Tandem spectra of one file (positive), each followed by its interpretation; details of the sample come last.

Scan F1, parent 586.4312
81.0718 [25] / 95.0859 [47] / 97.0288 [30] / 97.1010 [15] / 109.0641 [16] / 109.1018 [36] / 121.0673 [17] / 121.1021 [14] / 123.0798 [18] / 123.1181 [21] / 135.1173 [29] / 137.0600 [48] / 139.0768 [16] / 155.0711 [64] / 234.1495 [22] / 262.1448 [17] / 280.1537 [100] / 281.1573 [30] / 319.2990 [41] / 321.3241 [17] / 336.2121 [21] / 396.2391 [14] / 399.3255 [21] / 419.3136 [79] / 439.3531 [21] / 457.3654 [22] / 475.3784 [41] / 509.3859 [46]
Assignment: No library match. No formula scored well. Fragments with one fitting formula: 139.0768 C8H11O2+, 109.1018 C8H13+, 97.1010 C7H13+, 95.0859 C7H11+. Retention 11.4 min.

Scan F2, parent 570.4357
81.0697 [12] = C6H9+ / 95.0856 [31] = C7H11+ / 109.1017 [30] = C8H13+ / 121.0999 [17] / 123.0802 [31] = C8H11O+ / 123.1174 [16] / 135.1161 [16] / 139.0759 [12] = C8H11O2+ / 141.0919 [15] = C8H13O2+ / 149.1299 [12] / 155.0705 [9] = C8H11O3+ / 163.1458 [9] / 191.1804 [7] = C14H23+ / 205.1940 [9] / 223.2068 [17] = C15H27O+ / 301.2882 [25] = C22H37+ / 317.2835 [8] = C22H37O+ / 319.2984 [100] / 320.3008 [8] / 337.3113 [8] = C22H41O2+ / 395.2946 [20] / 413.3059 [8] / 425.3804 [10] = C30H49O+ / 457.3690 [7] = C30H49O3+ / 459.3821 [17] = C30H51O3+ / 475.3827 [19] = C30H51O4+ (loss of C2H9NO3) / 493.3894 [27] = C30H53O5+ (loss of C2H7NO2) / 519.4085 [9]
Assignment: Ion C32H60NO7+, likely [M+NH4]+ of C32H56O7; structure open. This scan alone may not settle the call. Confidence 0.84. Retention 11.4 min.

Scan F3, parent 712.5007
109.1015 [31] = C8H13+ / 111.0810 [25] = C7H11O+ / 119.0857 [23] = C9H11+ / 121.1004 [30] / 137.0970 [22] = C9H13O+ / 139.1117 [27] = C9H15O+ / 147.1162 [22] / 151.1110 [39] / 155.1081 [24] = C9H15O2+ / 161.1346 [25] / 171.1095 [22] / 179.1438 [35] = C12H19O+ / 227.1280 [38] = C12H19O4+ / 229.1442 [40] = C12H21O4+ / 239.1284 [23] = C13H19O4+ / 259.2040 [29] / 275.2010 [44] = C18H27O2+ / 277.2152 [100] / 293.2130 [30] = C18H29O3+ / 335.2583 [45] = C21H35O3+ / 349.2360 [34] / 351.2525 [78] = C21H35O4+ / 383.2416 [39] / 537.3372 [24] / 609.4460 [32] / 625.4452 [28] / 627.4599 [41] / 643.4536 [63]
Assignment: Ion formula probably C39H70NO10+. Confidence 0.80. Retention 11.4 min.

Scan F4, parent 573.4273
93.0699 [19] = C7H9+ / 95.0854 [100] = C7H11+ / 97.1008 [18] = C7H13+ / 109.1018 [25] = C8H13+ / 111.1141 [16] / 113.0606 [22] = C6H9O2+ / 121.0644 [32] = C8H9O+ / 121.1015 [29] / 123.0813 [47] = C8H11O+ / 123.1151 [29] / 125.0626 [20] / 125.0876 [21] / 143.0687 [18] / 155.0678 [16] = C3H11N2O5+ / 159.1156 [15] / 187.1477 [22] = C14H19+ / 189.1585 [15] / 259.2012 [16] = C13H27N2O3+ / 265.1443 [17] = C15H21O4+ / 313.2766 [33] = C19H37O3+ / 321.3171 [29] = C22H41O+ / 423.3690 [27] / 425.3759 [19] = C25H49N2O3+ / 426.3846 [25] / 453.3530 [18] / 469.3600 [18] = C33H45N2+ / 538.4335 [15] / 573.4206 [15]
Assignment: Ion formula probably C34H57N2O5+. This ion alone may not settle the call. Confidence 0.88. Retention 11.5 min.

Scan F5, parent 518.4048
95.0869 [9] = C7H11+ / 109.1011 [10] = C8H13+ / 123.1153 [4] / 149.1330 [3] / 170.1161 [8] / 171.1165 [4] = C13H15+ / 245.1389 [5] = C12H21O5+ / 313.2739 [8] = C19H37O3+ / 321.3153 [6] = C22H41O+ / 363.3261 [14] / 381.3364 [26] = C24H45O3+ / 404.3395 [3] / 405.3413 [5] / 407.3190 [4] / 422.3509 [15] = C22H48NO6+ (loss of C6H8O) / 423.3539 [11] / 440.3623 [18] / 441.3611 [13] = C26H49O5+ (loss of C2H7NO2) / 464.3587 [4] / 467.3478 [4] / 482.3773 [21] / 483.3712 [100] = C28H51O6+ (loss of H2O + NH3) / 483.4386 [4] / 484.3709 [14] / 500.3882 [3] / 501.3603 [5] / 501.3952 [9] / 518.4056 [3] = C28H56NO7+ (precursor)
Assignment: Ion formula probably C28H56NO7+. This spectrum alone may not be enough to confirm it. Confidence 0.56. Retention 11.5 min.

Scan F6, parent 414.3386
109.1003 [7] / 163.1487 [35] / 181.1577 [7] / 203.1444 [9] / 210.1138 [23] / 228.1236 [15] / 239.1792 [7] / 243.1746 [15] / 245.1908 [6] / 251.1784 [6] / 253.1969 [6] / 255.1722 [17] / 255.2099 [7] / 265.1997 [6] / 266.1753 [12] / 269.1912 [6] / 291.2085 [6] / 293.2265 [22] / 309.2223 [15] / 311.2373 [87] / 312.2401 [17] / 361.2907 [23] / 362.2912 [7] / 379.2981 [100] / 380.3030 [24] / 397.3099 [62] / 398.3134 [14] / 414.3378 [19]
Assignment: Ion formula C27H44NO2+; adduct and structure open. Retention 11.6 min.

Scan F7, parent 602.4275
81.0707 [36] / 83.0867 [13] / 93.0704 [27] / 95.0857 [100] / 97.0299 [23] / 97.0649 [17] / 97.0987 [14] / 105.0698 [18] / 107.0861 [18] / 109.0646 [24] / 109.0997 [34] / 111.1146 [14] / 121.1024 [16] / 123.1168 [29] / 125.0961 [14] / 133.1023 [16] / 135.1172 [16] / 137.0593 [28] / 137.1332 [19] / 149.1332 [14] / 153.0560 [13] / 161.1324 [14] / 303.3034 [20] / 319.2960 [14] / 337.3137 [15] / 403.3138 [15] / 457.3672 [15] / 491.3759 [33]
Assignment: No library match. No formula scored well. Fragments with one fitting formula: 153.0560 C8H9O3+, 137.1332 C10H17+, 107.0861 C8H11+, 105.0698 C8H9+, 95.0857 C7H11+, 93.0704 C7H9+, 83.0867 C6H11+, 81.0707 C6H9+. Retention 11.6 min.

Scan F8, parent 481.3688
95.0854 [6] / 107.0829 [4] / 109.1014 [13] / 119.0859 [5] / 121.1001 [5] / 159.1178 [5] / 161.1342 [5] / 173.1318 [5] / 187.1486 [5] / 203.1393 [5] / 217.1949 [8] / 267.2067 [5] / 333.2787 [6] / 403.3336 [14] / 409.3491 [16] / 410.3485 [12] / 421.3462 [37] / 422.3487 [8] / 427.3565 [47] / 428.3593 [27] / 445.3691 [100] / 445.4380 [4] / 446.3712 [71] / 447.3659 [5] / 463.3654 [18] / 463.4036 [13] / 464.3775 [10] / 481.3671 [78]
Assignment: Ion formula C32H49O3+; adduct and structure open. This scan alone may not settle the call. Retention 11.6 min.

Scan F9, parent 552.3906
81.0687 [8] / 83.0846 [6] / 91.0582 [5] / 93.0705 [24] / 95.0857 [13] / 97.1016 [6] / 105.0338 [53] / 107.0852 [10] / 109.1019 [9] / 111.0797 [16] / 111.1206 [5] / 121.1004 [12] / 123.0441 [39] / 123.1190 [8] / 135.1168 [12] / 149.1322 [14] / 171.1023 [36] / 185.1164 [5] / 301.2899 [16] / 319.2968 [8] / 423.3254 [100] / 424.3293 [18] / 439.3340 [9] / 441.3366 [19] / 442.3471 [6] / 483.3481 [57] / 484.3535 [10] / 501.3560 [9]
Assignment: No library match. Ranked ion formulas (unconfirmed): C31H54NO7+ 0.73. Under C31H54NO7+: peaks explained: 441.3366 C29H45O3+, 423.3254 C29H43O2+, 301.2899 C22H37+, 171.1023 C9H15O3+, 123.0441 C7H7O2+, 109.1019 C8H13+, 107.0852 C8H11+, 105.0338 C7H5O+, 97.1016 C7H13+, 95.0857 C7H11+, 93.0705 C7H9+. Retention 11.7 min.

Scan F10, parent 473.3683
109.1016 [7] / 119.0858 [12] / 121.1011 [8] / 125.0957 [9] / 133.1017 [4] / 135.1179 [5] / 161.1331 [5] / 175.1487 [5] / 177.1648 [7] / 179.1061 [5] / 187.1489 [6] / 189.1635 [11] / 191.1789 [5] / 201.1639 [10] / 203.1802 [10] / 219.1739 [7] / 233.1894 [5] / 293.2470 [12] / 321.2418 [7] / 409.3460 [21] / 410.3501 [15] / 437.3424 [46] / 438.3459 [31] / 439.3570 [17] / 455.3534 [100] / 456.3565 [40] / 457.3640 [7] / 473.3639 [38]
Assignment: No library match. No formula scored well. Fragments with one fitting formula: 119.0858 C9H11+, 109.1016 C8H13+. Retention 11.7 min.

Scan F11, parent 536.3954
81.0705 [9] = C6H9+ / 97.1006 [8] = C7H13+ / 107.0855 [19] = C8H11+ / 109.1012 [19] = C8H13+ / 121.0990 [6] / 123.1177 [5] / 125.0961 [100] = C8H13O+ / 135.0794 [5] / 135.1174 [6] / 143.1063 [27] = C8H15O2+ / 149.0966 [10] = C10H13O+ / 149.1328 [6] / 153.0895 [9] / 167.1084 [10] = C10H15O2+ / 177.1281 [5] = C12H17O+ / 177.1648 [5] = C13H21+ / 189.1642 [5] = C14H21+ / 191.1080 [8] = C12H15O2+ / 271.2394 [6] / 289.2537 [28] = C20H33O+ / 306.2794 [8] = C20H36NO+ / 307.2661 [7] = C20H35O2+ / 319.2654 [7] = C21H35O2+ / 347.2577 [5] = C22H35O3+ / 349.2723 [36] / 364.2834 [5] / 501.3604 [7] = C31H49O5+ (loss of H2O + NH3) / 536.3953 [33] = C31H54NO6+ (precursor)
Assignment: Ion formula probably C31H54NO6+. Confidence 0.57. Retention 11.7 min.

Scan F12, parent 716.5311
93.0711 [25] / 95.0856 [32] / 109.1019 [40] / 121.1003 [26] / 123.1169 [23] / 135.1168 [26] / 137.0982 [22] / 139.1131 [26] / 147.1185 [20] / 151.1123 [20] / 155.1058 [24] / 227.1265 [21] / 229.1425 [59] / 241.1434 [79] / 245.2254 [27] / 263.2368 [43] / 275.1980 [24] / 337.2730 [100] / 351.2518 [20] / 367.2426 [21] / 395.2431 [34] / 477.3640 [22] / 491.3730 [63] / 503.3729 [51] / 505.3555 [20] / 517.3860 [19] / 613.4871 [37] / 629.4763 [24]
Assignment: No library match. No formula scored well. Fragments with one fitting formula: 139.1131 C9H15O+, 109.1019 C8H13+, 95.0856 C7H11+, 93.0711 C7H9+. Retention 11.7 min.

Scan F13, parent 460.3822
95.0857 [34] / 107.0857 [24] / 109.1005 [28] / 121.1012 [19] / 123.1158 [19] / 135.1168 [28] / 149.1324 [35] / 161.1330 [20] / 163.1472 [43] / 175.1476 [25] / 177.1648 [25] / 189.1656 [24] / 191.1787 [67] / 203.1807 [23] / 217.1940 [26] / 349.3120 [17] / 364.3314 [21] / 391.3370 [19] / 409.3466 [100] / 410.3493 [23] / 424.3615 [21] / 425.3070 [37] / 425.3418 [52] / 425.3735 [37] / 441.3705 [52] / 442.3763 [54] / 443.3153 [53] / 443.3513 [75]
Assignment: Ion formula C29H50NO3+; adduct and structure open. This scan alone may not settle the call. Retention 11.8 min.

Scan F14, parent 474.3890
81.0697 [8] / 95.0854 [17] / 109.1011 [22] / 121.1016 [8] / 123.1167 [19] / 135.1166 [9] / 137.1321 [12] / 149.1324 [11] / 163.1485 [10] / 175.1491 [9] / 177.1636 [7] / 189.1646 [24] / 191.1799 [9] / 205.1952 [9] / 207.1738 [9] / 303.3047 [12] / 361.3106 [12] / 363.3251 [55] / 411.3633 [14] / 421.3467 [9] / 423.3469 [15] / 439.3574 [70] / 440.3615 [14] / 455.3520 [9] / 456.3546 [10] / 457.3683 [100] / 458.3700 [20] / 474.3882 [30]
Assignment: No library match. No formula scored well. Fragments with one fitting formula: 109.1011 C8H13+, 95.0854 C7H11+, 81.0697 C6H9+. Retention 11.8 min.

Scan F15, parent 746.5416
95.0851 [10] = C7H11+ / 121.1028 [8] / 126.0922 [35] = C7H12NO+ / 138.0918 [100] = C8H12NO+ / 156.1026 [29] = C8H14NO2+ / 243.2134 [16] / 259.2058 [14] = C18H27O+ / 260.2365 [18] / 261.2208 [21] = C18H29O+ / 272.2572 [42] / 276.2321 [28] = C18H30NO+ / 277.2167 [24] = C18H29O2+ / 294.2424 [18] = C18H32NO2+ / 374.3058 [11] = C24H40NO2+ / 380.3192 [17] = C23H42NO3+ / 392.3178 [30] = C24H42NO3+ / 410.3254 [94] = C24H44NO4+ / 411.3308 [14] / 514.4642 [16] / 530.4526 [13] / 532.4724 [95] = C34H62NO3+ / 533.4751 [20] / 548.4676 [38] = C34H62NO4+ / 566.4791 [98] = C34H64NO5+ / 567.4863 [18] / 694.5237 [21] / 728.5347 [45] = C40H74NO10+ (loss of H2O) / 729.5309 [8]
Assignment: A weak lead: HexCer 34:2;O5, C40H75NO11, [M+H]+. Confidence 0.55. Retention 11.8 min.

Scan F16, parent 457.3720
95.0860 [17] = C7H11+ / 97.1030 [8] / 109.1007 [20] = C8H13+ / 121.1008 [9] / 123.1170 [15] / 135.1167 [11] / 137.1324 [9] = C10H17+ / 149.1327 [14] / 151.1500 [9] / 163.1487 [13] / 167.1067 [21] = C10H15O2+ / 173.1330 [8] = C13H17+ / 177.1643 [12] = C13H21+ / 189.1624 [9] / 243.1741 [41] = C17H23O+ / 244.1787 [13] / 303.3056 [17] = C22H39+ / 335.2725 [15] / 336.2793 [11] / 363.3262 [100] = C24H43O2+ (loss of C6H6O) / 397.3123 [8] = C27H41O2+ (loss of C3H8O) / 421.3456 [26] = C30H45O+ (loss of 2 H2O) / 422.3490 [20] / 423.3592 [30] / 439.3582 [54] = C30H47O2+ (loss of H2O) / 440.3643 [17] / 441.3719 [21] / 457.3687 [98] = C30H49O3+ (precursor)
Assignment: Ion C30H49O3+, likely [M+H]+ of C30H48O3; structure open. This scan alone may not settle the call. Confidence 0.72. Retention 11.8 min.
Possible structures for C30H48O3 [M+H]+ (probability): Katonic acid, CC1(C(=O)O)CCC2(C)CCC3(C)C(=CCC4C5(C)CCC(O)C(C)(C)C5CCC43C)C2C1 0.13; Betulinic Acid, C=C(C)C1CCC2(C(=O)O)CCC3(C)C(CCC4C5(C)CCC(O)C(C)(C)C5CCC43C)C12 0.09; Oleanolic Acid (Caryophyllin), CC1(C)CC(C(=O)O)C2CCC3(C)C(=CCC4C5(C)CCC(O)C(C)(C)C5CCC43C)C2C1 0.07; Dulcioic acid, CC1C(C(=O)O)CCC2(C)CCC3(C)C(=CCC4C5(C)CCC(O)C(C)(C)C5CCC43C)C12 0.05; not listed 0.66

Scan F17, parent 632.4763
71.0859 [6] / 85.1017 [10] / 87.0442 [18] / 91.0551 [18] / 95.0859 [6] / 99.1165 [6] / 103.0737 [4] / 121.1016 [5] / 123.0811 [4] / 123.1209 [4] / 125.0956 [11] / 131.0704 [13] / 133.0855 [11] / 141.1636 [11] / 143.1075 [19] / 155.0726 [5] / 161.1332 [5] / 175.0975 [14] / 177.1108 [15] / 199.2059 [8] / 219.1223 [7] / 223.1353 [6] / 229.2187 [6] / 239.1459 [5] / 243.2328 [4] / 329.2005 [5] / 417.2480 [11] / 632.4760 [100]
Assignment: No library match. Ranked ion formulas (unconfirmed): C34H66NO9+ 0.30. Fragments with one fitting formula: 143.1075 C8H15O2+, 141.1636 C10H21+, 99.1165 C7H15+, 95.0859 C7H11+, 91.0551 C7H7+, 87.0442 C4H7O2+, 85.1017 C6H13+, 71.0859 C5H11+. Possible markers: 91.0551 (benzyl or tropylium). Retention 11.8 min.

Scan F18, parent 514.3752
81.0697 [11] = C6H9+ / 83.0842 [6] / 95.0854 [31] = C7H11+ / 97.1017 [5] = C7H13+ / 107.0852 [5] = C8H11+ / 109.1011 [19] = C8H13+ / 121.1008 [5] / 123.1176 [13] / 135.1188 [12] / 137.1314 [8] / 277.1780 [6] / 319.2994 [6] = C22H39O+ / 329.2171 [5] / 339.3079 [8] = C25H39+ / 357.3120 [5] / 361.2743 [5] / 385.3076 [24] / 385.3560 [5] / 401.3069 [7] = C26H41O3+ / 403.3215 [100] = C26H43O3+ / 404.3277 [11] / 419.3190 [11] = C26H43O4+ (loss of C2H9NO3) / 437.3479 [9] = C23H49O7+ (loss of C5H3N) / 463.3431 [5] / 479.3422 [6] / 479.3799 [5] / 497.3607 [5] / 514.3781 [13] = C28H52NO7+ (precursor)
Assignment: Ion formula probably C28H52NO7+. Confidence 0.61. Retention 11.9 min.

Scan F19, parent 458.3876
81.0705 [4] = C6H9+ / 83.0857 [2] / 95.0862 [10] = C7H11+ / 97.1015 [3] / 109.1012 [8] = C8H13+ / 111.1176 [3] / 121.1011 [2] / 123.1175 [5] / 125.1330 [2] / 135.1175 [4] / 137.1328 [5] = C10H17+ / 149.1334 [4] / 151.1485 [4] = C11H19+ / 163.1489 [3] / 165.1640 [3] / 177.1642 [2] / 179.1792 [2] / 193.1950 [2] / 207.2113 [3] / 221.2265 [2] / 303.3047 [10] / 304.3077 [2] / 321.2781 [2] / 363.3288 [100] = C24H43O2+ (loss of C2H9NO3) / 364.3302 [21] / 423.3489 [12] = C26H47O4+ (loss of H2O + NH3) / 424.3539 [2] / 440.3729 [2]
Assignment: Ion formula probably C26H52NO5+. Possibly formed in the source. Confidence 0.52. Retention 11.9 min.

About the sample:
Source given for the study: eudicotyledons
Acquired on: Maxis II q-TOF
Study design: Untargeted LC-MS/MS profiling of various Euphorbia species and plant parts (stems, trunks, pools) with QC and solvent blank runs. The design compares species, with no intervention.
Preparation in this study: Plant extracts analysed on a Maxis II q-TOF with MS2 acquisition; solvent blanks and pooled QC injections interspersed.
Study: Various plant parts
Keywords: Euphorbia, LC-MS
MassIVE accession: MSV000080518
